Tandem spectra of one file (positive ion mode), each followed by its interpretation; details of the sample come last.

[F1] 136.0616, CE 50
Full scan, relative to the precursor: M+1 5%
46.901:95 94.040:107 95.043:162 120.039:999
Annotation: Best ion formula, uncertain: C5H6N5+. Some main peaks are unassigned, so the spectrum may be mixed. Retention 2.3 min.

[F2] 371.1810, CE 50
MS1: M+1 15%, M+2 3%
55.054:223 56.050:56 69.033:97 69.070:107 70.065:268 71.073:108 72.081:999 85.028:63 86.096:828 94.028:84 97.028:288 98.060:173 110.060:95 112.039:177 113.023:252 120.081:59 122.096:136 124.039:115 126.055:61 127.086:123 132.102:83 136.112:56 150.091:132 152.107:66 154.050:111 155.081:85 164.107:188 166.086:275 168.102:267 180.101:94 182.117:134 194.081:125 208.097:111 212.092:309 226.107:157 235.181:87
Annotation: Ion C17H27N2O7+, likely [M+H]+ of C17H26N2O7; structure open. Retention 2.3 min.
Peak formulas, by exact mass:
- 55.054 = C4H7+
- 56.050 = C3H6N+
- 69.033 = C4H5O+
- 69.070 = C5H9+
- 70.065 = C4H8N+
- 72.081 = C4H10N+
- 85.028 = C4H5O2+
- 86.096 = C5H12N+
- 94.028 = C5H4NO+
- 97.028 = C5H5O2+
- 98.060 = C5H8NO+
- 110.060 = C6H8NO+
- 112.039 = C5H6NO2+
- 113.023 = C5H5O3+
- 120.081 = C8H10N+
- 122.096 = C8H12N+
- 124.039 = C6H6NO2+
- 126.055 = C6H8NO2+
- 127.086 = C6H11N2O+
- 132.102 = C6H14NO2+
- 136.112 = C9H14N+
- 150.091 = C9H12NO+
- 152.107 = C9H14NO+
- 154.050 = C7H8NO3+
- 155.081 = C7H11N2O2+
- 164.107 = C10H14NO+
- 166.086 = C9H12NO2+
- 168.102 = C9H14NO2+
- 180.101 = C10H14NO2+
- 182.117 = C10H16NO2+
- 194.081 = C10H12NO3+
- 208.097 = C11H14NO3+
- 212.092 = C10H14NO4+
- 226.107 = C11H16NO4+
- 235.181 = C14H23N2O+

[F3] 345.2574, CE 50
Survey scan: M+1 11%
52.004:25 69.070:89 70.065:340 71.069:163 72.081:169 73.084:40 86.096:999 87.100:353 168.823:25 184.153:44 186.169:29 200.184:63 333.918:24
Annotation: Tentatively Leu-Ile-Val, CCC(C)C(NC(=O)C(N)CC(C)C)C(=O)NC(C(=O)O)C(C)C or a related isomer (C17H33N3O4, [M+H]+). The selected precursor is its M+1 isotope peak. Retention 2.3 min.

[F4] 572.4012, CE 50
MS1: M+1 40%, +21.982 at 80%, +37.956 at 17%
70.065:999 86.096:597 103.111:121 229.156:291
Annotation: Best ion formula, uncertain: C28H54N5O7+. A better scan would help confirm this. Retention 2.3 min.
Peak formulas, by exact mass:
- 70.065 = C4H8N+
- 86.096 = C5H12N+
- 103.111 = C6H15O+
- 229.156 = C14H19N3+•

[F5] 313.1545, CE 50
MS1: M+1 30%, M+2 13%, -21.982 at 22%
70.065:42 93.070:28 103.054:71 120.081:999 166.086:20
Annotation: Likely Phe-Phe, NC(Cc1ccccc1)C(=O)NC(Cc1ccccc1)C(=O)O or a close isomer (C18H20N2O3, [M+H]+). Likely class: Carboxylic acids and derivatives. Retention 2.3 min.
Peak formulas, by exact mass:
- 70.065 = C4H8N+
- 103.054 = C8H7+
- 120.081 = C8H10N+
Ranked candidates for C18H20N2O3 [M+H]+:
- Phe-Phe, NC(Cc1ccccc1)C(=O)NC(Cc1ccccc1)C(=O)O 0.82
- other 0.18

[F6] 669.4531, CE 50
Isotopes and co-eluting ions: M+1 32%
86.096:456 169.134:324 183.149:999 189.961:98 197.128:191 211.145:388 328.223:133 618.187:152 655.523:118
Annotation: Ion C33H61N6O8+, likely [M+H]+ of C33H60N6O8; structure open. Retention 2.3 min.
Peak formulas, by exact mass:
- 86.096 = C5H12N+
- 169.134 = C9H17N2O+
- 183.149 = C10H19N2O+
- 189.961 = C4NO8+
- 197.128 = C10H17N2O2+
- 211.145 = C11H19N2O2+
- 328.223 = C16H30N3O4+

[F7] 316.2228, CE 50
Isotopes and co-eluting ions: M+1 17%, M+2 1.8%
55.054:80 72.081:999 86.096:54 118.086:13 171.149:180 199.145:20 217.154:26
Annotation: Likely CC(C)C(N)C(=O)NC(C(=O)NC(C(=O)O)C(C)C)C(C)C or a close isomer (C15H29N3O4, [M+H]+). Likely class: Polypeptides. Retention 2.3 min.
Peak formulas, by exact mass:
- 55.054 = C4H7+
- 72.081 = C4H10N+
- 86.096 = C5H12N+
- 171.149 = C9H19N2O+
Ranked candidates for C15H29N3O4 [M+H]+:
- CC(C)C(N)C(=O)NC(C(=O)NC(C(=O)O)C(C)C)C(C)C 0.77
- other 0.23

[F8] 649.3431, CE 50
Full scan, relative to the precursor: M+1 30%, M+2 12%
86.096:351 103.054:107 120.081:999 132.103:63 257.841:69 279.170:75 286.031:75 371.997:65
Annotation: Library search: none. No formula scored well. Fragments with one fitting formula: 120.081 C8H10N+, 103.054 C8H7+, 86.096 C5H12N+. Commonly read as 120.081 (phenylalanine immonium), 86.096 (leucine or isoleucine immonium), though other structures fit. Retention 2.3 min.

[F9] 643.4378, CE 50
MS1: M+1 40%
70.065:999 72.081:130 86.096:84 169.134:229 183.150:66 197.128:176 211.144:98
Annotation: Best ion formula, uncertain: C31H59N6O8+. Retention 2.3 min.
Peak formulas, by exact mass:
- 70.065 = C4H8N+
- 72.081 = C4H10N+
- 86.096 = C5H12N+
- 169.134 = C9H17N2O+
- 183.150 = C10H19N2O+
- 197.128 = C10H17N2O2+
- 211.144 = C11H19N2O2+

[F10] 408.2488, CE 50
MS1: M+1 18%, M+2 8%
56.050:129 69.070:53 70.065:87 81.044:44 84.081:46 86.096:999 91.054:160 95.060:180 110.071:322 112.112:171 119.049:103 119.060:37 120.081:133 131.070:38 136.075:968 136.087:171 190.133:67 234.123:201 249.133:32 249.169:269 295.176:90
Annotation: Tentatively Neurotensin 11-13, CCC(C)C(NC(=O)C(N)Cc1ccc(O)cc1)C(=O)NC(CC(C)C)C(=O)O or a related isomer (C21H33N3O5, [M+H]+). Retention 2.3 min.
Peak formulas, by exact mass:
- 56.050 = C3H6N+
- 69.070 = C5H9+
- 70.065 = C4H8N+
- 81.044 = C4H5N2+
- 84.081 = C5H10N+
- 86.096 = C5H12N+
- 91.054 = C7H7+
- 95.060 = C5H7N2+
- 110.071 = C5H8N3+
- 112.112 = C7H14N+
- 119.049 = C8H7O+
- 120.081 = C8H10N+
- 136.075 = C8H10NO+
- 136.087 = C7H10N3+
- 190.133 = C11H16N3+
- 234.123 = C12H16N3O2+
- 249.169 = C12H25O5+
Ranked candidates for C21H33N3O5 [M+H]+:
- Tyr-Leu-Leu, CC(C)CC(NC(=O)C(CC(C)C)NC(=O)C(N)Cc1ccc(O)cc1)C(=O)O 0.19
- Neurotensin 11-13, CCC(C)C(NC(=O)C(N)Cc1ccc(O)cc1)C(=O)NC(CC(C)C)C(=O)O 0.12
- Tyr-Leu-Ile, CCC(C)C(NC(=O)C(CC(C)C)NC(=O)C(N)Cc1ccc(O)cc1)C(=O)O 0.05
- other 0.64

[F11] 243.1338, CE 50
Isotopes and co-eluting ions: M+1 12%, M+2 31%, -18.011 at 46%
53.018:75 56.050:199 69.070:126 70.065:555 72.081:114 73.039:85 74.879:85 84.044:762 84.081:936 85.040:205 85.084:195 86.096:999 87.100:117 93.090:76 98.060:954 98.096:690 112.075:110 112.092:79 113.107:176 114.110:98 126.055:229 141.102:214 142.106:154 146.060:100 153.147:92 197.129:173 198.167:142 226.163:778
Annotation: Ion C11H19N2O4+, likely [M+H]+ of C11H18N2O4; structure open. Likely class: Carboxylic acids and derivatives. Retention 2.3 min.
Peak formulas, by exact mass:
- 56.050 = C3H6N+
- 69.070 = C5H9+
- 70.065 = C4H8N+
- 72.081 = C4H10N+
- 73.039 = C2H5N2O+
- 84.044 = C4H6NO+
- 84.081 = C5H10N+
- 85.040 = C3H5N2O+
- 86.096 = C5H12N+
- 98.060 = C5H8NO+
- 98.096 = C6H12N+
- 112.075 = C6H10NO+
- 113.107 = C6H13N2+
- 126.055 = C6H8NO2+
- 141.102 = C7H13N2O+
- 146.060 = C9H8NO+
- 197.129 = C10H17N2O2+

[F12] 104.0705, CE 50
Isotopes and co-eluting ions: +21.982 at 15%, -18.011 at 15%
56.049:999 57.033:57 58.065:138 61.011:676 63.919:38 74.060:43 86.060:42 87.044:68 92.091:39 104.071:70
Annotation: Ion C4H10NO2+, likely [M+H]+ of C4H9NO2; structure open. Retention 2.3 min.
Peak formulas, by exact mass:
- 56.049 = C3H6N+
- 57.033 = C3H5O+
- 58.065 = C3H8N+
- 74.060 = C3H8NO+
- 86.060 = C4H8NO+
- 87.044 = C4H7O2+
- 104.071 = C4H10NO2+ precursor
Ranked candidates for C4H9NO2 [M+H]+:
- (3-aminooxetan-3-yl)methanol, NC1(CO)COC1 0.11
- other 0.89

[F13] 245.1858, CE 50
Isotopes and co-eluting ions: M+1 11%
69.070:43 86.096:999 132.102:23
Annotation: Tentatively H-Leu-Ile-OH, CCC(C)C(NC(=O)C(N)CC(C)C)C(=O)O or a related isomer (C12H24N2O3, [M+H]+). Likely class: Carboxylic acids and derivatives. Retention 2.3 min.
Peak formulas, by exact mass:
- 69.070 = C5H9+
- 86.096 = C5H12N+
Ranked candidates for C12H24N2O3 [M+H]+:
- Isoleucylisoleucine, CCC(C)C(N)C(=O)NC(C(=O)O)C(C)CC 0.06
- Leucylleucine, CC(C)CC(N)C(=O)NC(CC(C)C)C(=O)O 0.05
- H-Leu-Ile-OH, CCC(C)C(NC(=O)C(N)CC(C)C)C(=O)O 0.05
- H-Ile-Leu-OH, CCC(C)C(N)C(=O)NC(CC(C)C)C(=O)O 0.04
- other 0.80

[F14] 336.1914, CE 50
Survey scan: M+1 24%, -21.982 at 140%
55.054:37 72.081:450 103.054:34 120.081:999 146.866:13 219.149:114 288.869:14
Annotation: Ion C17H26N3O4+, likely [M+H]+ of C17H25N3O4; structure open. Retention 2.3 min.
Peak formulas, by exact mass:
- 72.081 = C4H10N+
- 120.081 = C8H10N+
- 219.149 = C13H19N2O+
Ranked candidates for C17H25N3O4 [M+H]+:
- Phe-Val-Ala, CC(NC(=O)C(NC(=O)C(N)Cc1ccccc1)C(C)C)C(=O)O 0.30
- Val-Phe-Ala, CC(NC(=O)C(Cc1ccccc1)NC(=O)C(N)C(C)C)C(=O)O 0.09
- Val-Ala-Phe, CC(NC(=O)C(N)C(C)C)C(=O)NC(Cc1ccccc1)C(=O)O 0.04
- other 0.57

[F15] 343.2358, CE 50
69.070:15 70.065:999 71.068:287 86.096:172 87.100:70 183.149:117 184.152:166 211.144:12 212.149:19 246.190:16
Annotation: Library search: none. No formula scored well. Fragments with one fitting formula: 86.096 C5H12N+, 70.065 C4H8N+. Commonly read as 86.096 (leucine or isoleucine immonium), 70.065 (proline immonium), though other structures fit. The spectrum may be mixed. Retention 2.3 min.

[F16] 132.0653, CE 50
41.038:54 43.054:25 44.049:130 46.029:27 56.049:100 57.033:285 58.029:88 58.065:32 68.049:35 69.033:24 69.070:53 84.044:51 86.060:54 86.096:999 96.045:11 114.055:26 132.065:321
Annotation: Composition C5H10NO3+; not identified further. Some main peaks are unassigned, so the spectrum may be mixed. The spectrum may be mixed. Retention 2.3 min.

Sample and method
Organism or sample type: Escherichia coli
Mass spectrometer: Thermo Orbitrap Exploris 240
This injection: material: culture supernatant; strain: clinical isolate; treatment: untreated growth control; time: 0 h
Data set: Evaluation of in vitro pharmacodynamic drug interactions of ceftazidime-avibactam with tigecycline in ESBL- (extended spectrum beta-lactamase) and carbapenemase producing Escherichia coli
